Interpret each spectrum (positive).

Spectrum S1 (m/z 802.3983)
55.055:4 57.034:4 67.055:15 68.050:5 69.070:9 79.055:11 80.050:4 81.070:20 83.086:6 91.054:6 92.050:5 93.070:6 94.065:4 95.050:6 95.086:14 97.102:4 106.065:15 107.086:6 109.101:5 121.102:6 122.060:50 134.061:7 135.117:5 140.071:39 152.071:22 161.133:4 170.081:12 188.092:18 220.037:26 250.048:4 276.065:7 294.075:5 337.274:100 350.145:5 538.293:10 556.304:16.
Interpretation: Fragments with one fitting formula: 152.071 C8H10NO2+, 140.071 C7H10NO2+, 135.117 C10H15+, 122.060 C7H8NO+, 121.102 C9H13+, 109.101 C8H13+, 107.086 C8H11+, 106.065 C7H8N+, 95.086 C7H11+, 95.050 C6H7O+, 93.070 C7H9+, 92.050 C6H6N+, 91.054 C7H7+, 83.086 C6H11+, 81.070 C6H9+, 79.055 C6H7+, 69.070 C5H9+, 67.055 C5H7+. Elutes at 625 s.

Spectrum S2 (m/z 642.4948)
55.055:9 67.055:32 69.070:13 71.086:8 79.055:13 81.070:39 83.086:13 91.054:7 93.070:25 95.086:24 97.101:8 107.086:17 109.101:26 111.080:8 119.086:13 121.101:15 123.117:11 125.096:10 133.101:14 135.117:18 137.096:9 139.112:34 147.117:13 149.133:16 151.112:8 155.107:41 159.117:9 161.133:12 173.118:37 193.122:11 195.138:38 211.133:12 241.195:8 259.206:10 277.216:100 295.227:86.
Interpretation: Formula candidates: C36H68NO8+, score 0.83. Under C36H68NO8+: main product ions: 295.227 C18H31O3+, 277.216 C18H29O2+, 259.206 C18H27O+, 241.195 C18H25+, 211.133 C12H19O3+, 195.138 C12H19O2+, 193.122 C12H17O2+, 173.118 C9H17O3+, 161.133 C12H17+, 159.117 C12H15+, 155.107 C9H15O2+, 151.112 C10H15O+, 149.133 C11H17+, 147.117 C11H15+, 139.112 C9H15O+, 137.096 C9H13O+, 135.117 C10H15+, 133.101 C10H13+, 125.096 C8H13O+, 123.117 C9H15+, 121.101 C9H13+, 119.086 C9H11+, 111.080 C7H11O+, 109.101 C8H13+, 107.086 C8H11+, 97.101 C7H13+, 95.086 C7H11+, 93.070 C7H9+, 91.054 C7H7+, 83.086 C6H11+, 81.070 C6H9+, 79.055 C6H7+, 71.086 C5H11+, 69.070 C5H9+, 67.055 C5H7+, 55.055 C4H7+. Elutes at 626 s.

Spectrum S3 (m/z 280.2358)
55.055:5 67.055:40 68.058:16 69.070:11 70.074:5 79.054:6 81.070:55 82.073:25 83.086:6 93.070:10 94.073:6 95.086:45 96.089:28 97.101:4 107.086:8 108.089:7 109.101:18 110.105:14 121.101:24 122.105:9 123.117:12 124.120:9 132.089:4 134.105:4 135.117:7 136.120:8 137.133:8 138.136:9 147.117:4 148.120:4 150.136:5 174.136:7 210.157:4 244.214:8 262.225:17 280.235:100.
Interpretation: Ion formula C18H31O2+; adduct and structure open. Class: Fatty Acyls. What was isolated is the M+1 isotope of that ion. Estimated probability 0.98. Elutes at 627 s.

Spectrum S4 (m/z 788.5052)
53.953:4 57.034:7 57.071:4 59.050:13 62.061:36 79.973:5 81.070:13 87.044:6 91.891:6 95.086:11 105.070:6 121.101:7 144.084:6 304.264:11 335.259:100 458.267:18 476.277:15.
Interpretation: Fragments with one fitting formula: 121.101 C9H13+, 105.070 C8H9+, 95.086 C7H11+, 87.044 C4H7O2+, 81.070 C6H9+, 62.061 C2H8NO+, 59.050 C3H7O+, 57.034 C3H5O+. Elutes at 628 s.

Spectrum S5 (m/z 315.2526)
55.055:11 [C4H7+] 57.070:12 [C4H9+] 67.055:46 [C5H7+] 69.070:27 [C5H9+] 71.049:10 [C4H7O+] 71.086:14 [C5H11+] 79.055:10 [C6H7+] 81.070:80 [C6H9+] 83.086:18 [C6H11+] 85.101:12 [C6H13+] 91.054:9 [C7H7+] 93.070:20 [C7H9+] 95.086:72 [C7H11+] 97.065:8 [C6H9O+] 97.101:17 [C7H13+] 99.081:14 [C6H11O+] 107.086:21 [C8H11+] 109.101:46 [C8H13+] 113.096:16 [C7H13O+] 119.086:10 [C9H11+ (loss of C9H24O4)] 121.101:29 [C9H13+ (loss of C9H22O4)] 123.117:28 [C9H15+ (loss of C9H20O4)] 125.096:8 [C8H13O+ (loss of C10H22O3)] 133.101:16 [C10H13+ (loss of C8H22O4)] 135.117:22 [C10H15+ (loss of C8H20O4)] 137.132:17 [C10H17+ (loss of C8H18O4)] 139.112:13 [C9H15O+ (loss of C9H20O3)] 147.117:19 [C11H15+ (loss of C7H20O4)] 149.133:15 [C11H17+ (loss of C7H18O4)] 161.133:8 [C12H17+ (loss of C6H18O4)] 165.128:11 [C11H17O+ (loss of C7H18O3)] 173.133:9 [C13H17+ (loss of C5H18O4)] 243.211:14 [C18H27+ (loss of H8O4)] 261.222:23 [C18H29O+ (loss of 3 H2O)] 279.232:100 [C18H31O2+ (loss of 2 H2O)] 297.243:11 [C18H33O3+ (loss of H2O)].
Interpretation: C18H35O4+; most likely C18H34O4 as [M+H]+. No structure assigned. Class: Fatty Acyls. Estimated probability 0.93. Elutes at 630 s.

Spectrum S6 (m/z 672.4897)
57.034:100 [C3H5O+] 59.050:26 [C3H7O+] 81.070:6 [C6H9+] 87.044:2 89.060:4 [C4H9O2+] 97.065:3 99.080:17 [C6H11O+] 101.096:5 [C6H13O+] 115.075:14 [C6H11O2+] 117.091:4 [C6H13O2+] 133.086:4 [C6H13O3+] 157.122:42 [C9H17O2+] 215.165:4 360.252:11.
Interpretation: C33H70NO12+; most likely C33H66O12 as [M+NH4]+. No structure assigned. Estimated probability 0.83. Elutes at 632 s.
Chance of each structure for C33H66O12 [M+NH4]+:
- CC(O)COC(C)COC(C)COC(C)COC(C)COC(C)COC(C)COC(C)COC(C)COC(C)COCC1CO1 (in silico) (0.05)
- C=CCOCC(C)OCC(C)OCC(C)OCC(C)OCC(C)OCC(C)OCC(C)OCC(C)OCCOCCOCCO (in silico) (0.05)
- other (0.90)

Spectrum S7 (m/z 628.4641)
57.034:100 [C3H5O+] 59.050:27 [C3H7O+] 81.070:8 [C6H9+] 89.060:6 [C4H9O2+] 97.065:4 99.081:20 [C6H11O+] 101.096:6 [C6H13O+] 115.075:21 [C6H11O2+] 117.091:4 [C6H13O2+] 157.122:49 [C9H17O2+] 215.164:3.
Interpretation: C31H66NO11+; most likely C31H62O11 as [M+NH4]+. No structure assigned. Estimated probability 0.84. Elutes at 632 s.

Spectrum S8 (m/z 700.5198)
57.034:100 [C3H5O+] 58.037:3 59.050:31 [C3H7O+] 81.070:7 [C6H9+] 87.044:3 89.060:7 [C4H9O2+] 97.065:4 99.080:19 [C6H11O+] 101.096:4 [C6H13O+] 115.075:18 [C6H11O2+] 117.091:6 [C6H13O2+] 133.086:4 157.122:37 [C9H17O2+] 215.165:2.
Interpretation: C35H74NO12+; most likely C35H70O12 as [M+NH4]+. No structure assigned. Estimated probability 0.81. Elutes at 632 s.

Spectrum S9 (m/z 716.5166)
57.034:100 [C3H5O+] 59.050:34 [C3H7O+] 71.086:2 79.055:2 81.070:6 [C6H9+] 87.044:4 89.060:10 [C4H9O2+] 97.065:6 [C6H9O+] 99.081:20 [C6H11O+] 101.096:4 [C6H13O+] 115.075:19 [C6H11O2+] 117.091:6 [C6H13O2+] 133.086:4 [C6H13O3+] 157.123:43 [C9H17O2+] 175.133:4 215.164:3.
Interpretation: Tentative composition C35H74NO13+. Estimated probability 0.66. Elutes at 633 s.

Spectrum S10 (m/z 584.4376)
57.034:100 [C3H5O+] 59.050:30 [C3H7O+] 81.070:8 [C6H9+] 87.044:2 97.065:4 [C6H9O+] 99.081:18 [C6H11O+] 101.096:6 [C6H13O+] 103.076:2 115.075:21 [C6H11O2+] 117.091:7 [C6H13O2+] 157.123:50 [C9H17O2+] 175.133:3 215.164:5 [C12H23O3+].
Interpretation: C29H62NO10+; most likely C29H58O10 as [M+NH4]+. No structure assigned. Estimated probability 0.87. Elutes at 634 s.
Chance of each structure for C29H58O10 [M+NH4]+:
- C=COC(C)COC(C)COC(C)COC(C)COC(C)COC(C)COC(C)COC(C)COC(C)CO (0.14)
- C=COCC(C)OCC(C)OCC(C)OCC(C)OCC(C)OCC(C)OCC(C)OCC(C)OCC(C)O (in silico) (0.03)
- other (0.83)

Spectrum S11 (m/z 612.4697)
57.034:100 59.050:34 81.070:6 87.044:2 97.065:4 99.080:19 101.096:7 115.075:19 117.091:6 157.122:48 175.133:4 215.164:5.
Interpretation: Fragments with one fitting formula: 157.122 C9H17O2+, 117.091 C6H13O2+, 115.075 C6H11O2+, 101.096 C6H13O+, 99.080 C6H11O+, 81.070 C6H9+, 59.050 C3H7O+, 57.034 C3H5O+. Formula candidates: C31H66NO10+, score 0.23. Elutes at 634 s.

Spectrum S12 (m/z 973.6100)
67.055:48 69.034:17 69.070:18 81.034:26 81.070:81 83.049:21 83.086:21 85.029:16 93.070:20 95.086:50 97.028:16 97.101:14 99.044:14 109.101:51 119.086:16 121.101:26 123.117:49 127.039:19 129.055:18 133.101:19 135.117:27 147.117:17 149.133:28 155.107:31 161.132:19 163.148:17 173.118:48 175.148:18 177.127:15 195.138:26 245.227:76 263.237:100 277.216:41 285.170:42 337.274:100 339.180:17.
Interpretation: Fragments with one fitting formula: 173.118 C9H17O3+, 163.148 C12H19+, 161.132 C12H17+, 155.107 C9H15O2+, 149.133 C11H17+, 147.117 C11H15+, 135.117 C10H15+, 133.101 C10H13+, 129.055 C6H9O3+, 127.039 C6H7O3+, 123.117 C9H15+, 121.101 C9H13+, 119.086 C9H11+, 109.101 C8H13+, 99.044 C5H7O2+, 97.101 C7H13+, 97.028 C5H5O2+, 95.086 C7H11+, 93.070 C7H9+, 85.029 C4H5O2+, 83.086 C6H11+, 83.049 C5H7O+, 81.070 C6H9+, 81.034 C5H5O+, 69.070 C5H9+, 69.034 C4H5O+, 67.055 C5H7+. Elutes at 635 s.

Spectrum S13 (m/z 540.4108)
57.034:100 [C3H5O+] 59.050:32 [C3H7O+] 81.070:6 [C6H9+] 97.065:4 [C6H9O+] 99.081:19 [C6H11O+] 101.096:6 [C6H13O+] 115.075:20 [C6H11O2+] 117.091:7 [C6H13O2+] 157.122:54 [C9H17O2+] 175.133:4 [C9H19O3+] 215.164:4 [C12H23O3+].
Interpretation: C27H58NO9+; most likely C27H54O9 as [M+NH4]+. No structure assigned. Estimated probability 0.90. Elutes at 635 s.
Chance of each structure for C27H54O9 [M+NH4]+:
- C=CCOCC(C)OCC(C)OCC(C)OCC(C)OCC(C)OCC(C)OCC(C)OCC(C)O (in silico) (0.19)
- C=CCOC(C)COC(C)COC(C)COC(C)COC(C)COC(C)COC(C)COC(C)CO (in silico) (0.03)
- other (0.78)

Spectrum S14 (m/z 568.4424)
57.034:100 [C3H5O+] 59.050:34 [C3H7O+] 81.070:7 [C6H9+] 97.065:4 [C6H9O+] 99.081:21 [C6H11O+] 101.096:6 [C6H13O+] 115.076:19 [C6H11O2+] 117.091:10 [C6H13O2+] 157.123:55 [C9H17O2+] 175.133:4 [C9H19O3+] 215.164:5 [C12H23O3+] 233.175:2.
Interpretation: C29H62NO9+; most likely C29H58O9 as [M+NH4]+. No structure assigned. Estimated probability 0.88. Elutes at 636 s.

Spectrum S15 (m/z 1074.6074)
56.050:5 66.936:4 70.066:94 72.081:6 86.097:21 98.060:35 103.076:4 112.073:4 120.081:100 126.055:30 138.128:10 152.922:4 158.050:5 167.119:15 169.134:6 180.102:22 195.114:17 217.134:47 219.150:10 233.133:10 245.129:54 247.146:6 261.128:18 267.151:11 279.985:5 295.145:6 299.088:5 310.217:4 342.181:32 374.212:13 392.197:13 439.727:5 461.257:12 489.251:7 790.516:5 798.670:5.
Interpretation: Fragments with one fitting formula: 169.134 C9H17N2O+, 138.128 C9H16N+, 126.055 C6H8NO2+, 120.081 C8H10N+, 98.060 C5H8NO+, 86.097 C5H12N+, 72.081 C4H10N+, 70.066 C4H8N+. Often a marker: 120.081 (phenylalanine immonium), 86.097 (leucine or isoleucine immonium), 70.066 (proline immonium); isomers are possible. Elutes at 636 s.

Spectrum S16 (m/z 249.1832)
55.055:3 [C4H7+ (loss of C10H19NaO2)] 57.070:3 [C4H9+ (loss of C10H17NaO2)] 67.055:12 [C5H7+ (loss of C9H19NaO2)] 69.070:5 [C5H9+ (loss of C9H17NaO2)] 71.086:2 [C5H11+ (loss of C9H15NaO2)] 79.054:3 [C6H7+ (loss of C8H19NaO2)] 81.070:16 [C6H9+ (loss of C8H17NaO2)] 83.086:4 [C6H11+ (loss of C8H15NaO2)] 93.070:6 [C7H9+ (loss of C7H17NaO2)] 95.086:18 [C7H11+ (loss of C7H15NaO2)] 97.101:3 [C7H13+ (loss of C7H13NaO2)] 105.070:3 [C8H9+ (loss of C6H17NaO2)] 107.086:6 [C8H11+ (loss of C6H15NaO2)] 109.065:2 [C7H9O+ (loss of C7H17NaO)] 109.101:10 [C8H13+ (loss of C6H13NaO2)] 119.086:5 [C9H11+ (loss of C5H15NaO2)] 121.101:6 [C9H13+ (loss of C5H13NaO2)] 123.117:6 [C9H15+ (loss of C5H11NaO2)] 133.065:14 133.101:5 [C10H13+ (loss of C4H13NaO2)] 135.117:6 [C10H15+ (loss of C4H11NaO2)] 137.096:4 [C9H13O+ (loss of C5H13NaO)] 137.133:3 [C10H17+ (loss of C4H9NaO2)] 147.117:4 [C11H15+ (loss of C3H11NaO2)] 149.133:3 [C11H17+ (loss of C3H9NaO2)] 151.148:2 [C11H19+ (loss of C3H7NaO2)] 159.117:2 161.132:2 [C12H17+ (loss of C2H9NaO2)] 165.128:2 [C11H17O+ (loss of C3H9NaO)] 175.148:1 [C13H19+ (loss of CH7NaO2)] 179.144:1 [C12H19O+ (loss of C2H7NaO)] 189.164:2 [C14H21+ (loss of H5NaO2)] 193.122:2 231.175:2 231.211:6 249.183:100 [C14H26NaO2+ (precursor)].
Interpretation: C14H26NaO2+; most likely C14H26O2 as [M+Na]+. No structure assigned. Another ion of the same compound would help confirm this. Estimated probability 0.88. Elutes at 638 s.

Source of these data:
Acquired on: Q Exactive
Study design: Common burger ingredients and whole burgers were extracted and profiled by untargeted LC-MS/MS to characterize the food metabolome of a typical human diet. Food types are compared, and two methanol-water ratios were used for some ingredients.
Extract: methanol-water 1:1
Method: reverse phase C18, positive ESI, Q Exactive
Material: Burger
Project: Burger ingredients common human diet
Tags: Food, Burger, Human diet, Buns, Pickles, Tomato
